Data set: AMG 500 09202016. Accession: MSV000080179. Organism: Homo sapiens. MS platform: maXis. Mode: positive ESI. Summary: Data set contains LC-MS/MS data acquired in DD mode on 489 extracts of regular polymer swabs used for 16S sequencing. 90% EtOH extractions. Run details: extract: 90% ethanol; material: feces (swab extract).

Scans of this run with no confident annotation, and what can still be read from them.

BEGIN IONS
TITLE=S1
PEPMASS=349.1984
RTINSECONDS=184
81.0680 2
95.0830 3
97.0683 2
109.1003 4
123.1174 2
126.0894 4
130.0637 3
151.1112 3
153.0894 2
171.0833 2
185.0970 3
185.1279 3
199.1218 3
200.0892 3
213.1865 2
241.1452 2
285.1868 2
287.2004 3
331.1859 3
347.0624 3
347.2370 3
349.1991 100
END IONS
Mass differences fit H2O to 331.1859. The ion is C18H30NaO5+. Another ion of the same compound would help confirm this.

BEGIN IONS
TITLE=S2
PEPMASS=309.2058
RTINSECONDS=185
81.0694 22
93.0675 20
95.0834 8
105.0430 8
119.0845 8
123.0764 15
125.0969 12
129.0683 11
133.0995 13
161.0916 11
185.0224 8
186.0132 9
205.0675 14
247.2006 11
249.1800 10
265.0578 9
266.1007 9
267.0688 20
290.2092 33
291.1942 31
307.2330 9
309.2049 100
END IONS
Mass differences fit H2O to 291.1942. Ion formula probably C18H29O4+.

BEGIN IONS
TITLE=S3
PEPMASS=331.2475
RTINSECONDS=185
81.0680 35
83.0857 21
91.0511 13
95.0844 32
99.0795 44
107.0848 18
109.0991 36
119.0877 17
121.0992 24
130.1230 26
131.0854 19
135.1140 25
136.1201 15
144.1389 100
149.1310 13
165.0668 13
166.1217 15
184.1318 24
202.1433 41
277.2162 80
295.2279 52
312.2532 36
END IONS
Ion formula probably C18H35O5+. Much of the strong signal is not assigned to this ion.

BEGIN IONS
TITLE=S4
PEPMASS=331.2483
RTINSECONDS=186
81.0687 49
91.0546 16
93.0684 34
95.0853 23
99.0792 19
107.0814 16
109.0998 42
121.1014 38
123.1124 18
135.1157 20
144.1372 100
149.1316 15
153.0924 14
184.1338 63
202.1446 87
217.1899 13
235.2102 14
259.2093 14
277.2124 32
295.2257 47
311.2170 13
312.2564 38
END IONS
Mass differences fit 2 H2O to 295.2257. Ion formula probably C18H35O5+. Much of the strong signal is not assigned to this ion.

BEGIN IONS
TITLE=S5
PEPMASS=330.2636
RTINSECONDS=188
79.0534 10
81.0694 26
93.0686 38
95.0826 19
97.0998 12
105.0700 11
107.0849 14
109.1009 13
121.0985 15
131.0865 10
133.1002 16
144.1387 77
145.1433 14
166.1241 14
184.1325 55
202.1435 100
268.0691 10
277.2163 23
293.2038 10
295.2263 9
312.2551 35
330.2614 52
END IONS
The ion is C18H36NO4+. This scan alone may not settle the call. Estimated probability 0.95.

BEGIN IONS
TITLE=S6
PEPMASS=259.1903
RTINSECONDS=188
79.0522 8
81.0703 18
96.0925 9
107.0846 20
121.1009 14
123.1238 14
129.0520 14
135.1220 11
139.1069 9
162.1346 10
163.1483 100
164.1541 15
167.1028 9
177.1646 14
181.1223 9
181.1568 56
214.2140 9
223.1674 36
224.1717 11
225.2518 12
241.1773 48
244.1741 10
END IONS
Mass differences fit 2 H2O to 223.1674. Ion C14H27O4+, likely [M+H]+ of C14H26O4; structure open.

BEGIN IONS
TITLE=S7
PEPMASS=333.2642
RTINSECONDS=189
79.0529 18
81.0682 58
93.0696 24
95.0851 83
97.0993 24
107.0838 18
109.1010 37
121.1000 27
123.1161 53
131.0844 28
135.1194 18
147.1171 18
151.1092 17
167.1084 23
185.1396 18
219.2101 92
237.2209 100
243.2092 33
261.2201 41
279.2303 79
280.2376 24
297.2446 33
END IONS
Mass differences fit 3 H2O to 279.2303. Ion formula probably C18H37O5+. Estimated probability 0.61.

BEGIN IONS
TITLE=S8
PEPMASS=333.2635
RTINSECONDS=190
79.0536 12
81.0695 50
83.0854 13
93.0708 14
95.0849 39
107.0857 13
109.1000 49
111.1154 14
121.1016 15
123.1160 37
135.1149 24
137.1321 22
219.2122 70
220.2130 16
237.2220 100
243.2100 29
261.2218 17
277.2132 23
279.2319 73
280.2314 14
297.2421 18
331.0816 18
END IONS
Mass differences fit 2 H2O to 297.2421, 3 H2O to 279.2319. Ion formula probably C18H37O5+.

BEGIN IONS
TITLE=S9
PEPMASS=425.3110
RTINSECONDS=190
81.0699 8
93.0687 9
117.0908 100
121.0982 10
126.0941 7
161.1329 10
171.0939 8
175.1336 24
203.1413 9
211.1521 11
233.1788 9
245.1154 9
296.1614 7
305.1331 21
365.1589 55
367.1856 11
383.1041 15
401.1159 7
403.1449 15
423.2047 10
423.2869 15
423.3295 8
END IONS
Likely PPG (7), CC(O)COC(C)COC(C)COC(C)COC(C)COC(C)COC(C)CO (C21H44O8, [M+H]+).

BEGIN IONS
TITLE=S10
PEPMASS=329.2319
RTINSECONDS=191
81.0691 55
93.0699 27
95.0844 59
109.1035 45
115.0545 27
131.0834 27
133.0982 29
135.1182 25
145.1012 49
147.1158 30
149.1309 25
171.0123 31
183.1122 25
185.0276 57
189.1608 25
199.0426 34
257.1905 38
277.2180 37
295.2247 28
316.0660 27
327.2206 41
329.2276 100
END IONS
Fragments with one fitting formula: 93.0699 C7H9+, 81.0691 C6H9+.

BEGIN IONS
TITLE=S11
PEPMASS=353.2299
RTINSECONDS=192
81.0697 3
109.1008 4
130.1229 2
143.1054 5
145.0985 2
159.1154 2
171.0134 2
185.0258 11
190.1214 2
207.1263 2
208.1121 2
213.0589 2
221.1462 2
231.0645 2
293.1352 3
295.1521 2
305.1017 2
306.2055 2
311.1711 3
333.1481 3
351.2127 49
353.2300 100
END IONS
The ion is C18H34NaO5+. Another ion of the same compound would help confirm this.

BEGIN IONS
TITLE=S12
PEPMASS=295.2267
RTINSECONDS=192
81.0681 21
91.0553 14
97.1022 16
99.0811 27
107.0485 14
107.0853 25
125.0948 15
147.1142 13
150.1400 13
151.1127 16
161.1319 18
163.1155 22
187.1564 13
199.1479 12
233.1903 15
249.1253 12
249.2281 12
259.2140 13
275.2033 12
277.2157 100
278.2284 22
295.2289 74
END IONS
Mass differences fit H2O to 277.2157. Fragments with one fitting formula: 161.1319 C12H17+, 107.0853 C8H11+, 107.0485 C7H7O+. Candidate ion formulas, none certain: C18H31O3+, score 0.83. The first would be C18H30O3 as [M+H]+. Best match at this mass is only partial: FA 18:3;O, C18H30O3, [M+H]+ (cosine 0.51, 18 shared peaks).

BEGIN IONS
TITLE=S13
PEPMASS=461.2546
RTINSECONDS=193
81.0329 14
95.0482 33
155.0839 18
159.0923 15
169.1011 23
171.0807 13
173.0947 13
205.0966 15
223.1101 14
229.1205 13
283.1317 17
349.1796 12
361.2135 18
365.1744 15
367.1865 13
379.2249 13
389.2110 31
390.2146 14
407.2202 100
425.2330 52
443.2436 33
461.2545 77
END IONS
Mass differences fit H2O to 443.2436, 2 H2O to 425.2330, 3 H2O to 407.2202. Fragments with one fitting formula: 169.1011 C13H13+, 81.0329 C5H5O+. Candidate ion formulas, none certain: C27H33N4O3+, score 0.69. The first would be C27H32N4O3 as [M+H]+.

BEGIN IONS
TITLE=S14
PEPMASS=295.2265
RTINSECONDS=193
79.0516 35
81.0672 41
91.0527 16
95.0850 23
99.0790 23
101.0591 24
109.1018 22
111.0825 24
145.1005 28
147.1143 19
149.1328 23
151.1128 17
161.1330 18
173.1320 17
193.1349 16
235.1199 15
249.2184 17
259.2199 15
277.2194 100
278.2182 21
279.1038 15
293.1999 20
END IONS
The ion is C18H31O3+. Much of the strong signal is not assigned to this ion.

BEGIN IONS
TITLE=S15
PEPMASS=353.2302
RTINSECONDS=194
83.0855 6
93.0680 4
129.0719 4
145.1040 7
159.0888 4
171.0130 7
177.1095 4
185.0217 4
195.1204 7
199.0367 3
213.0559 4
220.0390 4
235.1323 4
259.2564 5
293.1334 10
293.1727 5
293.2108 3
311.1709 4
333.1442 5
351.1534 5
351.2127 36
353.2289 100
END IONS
Ion formula probably C20H33O5+. This scan alone may not settle the call.
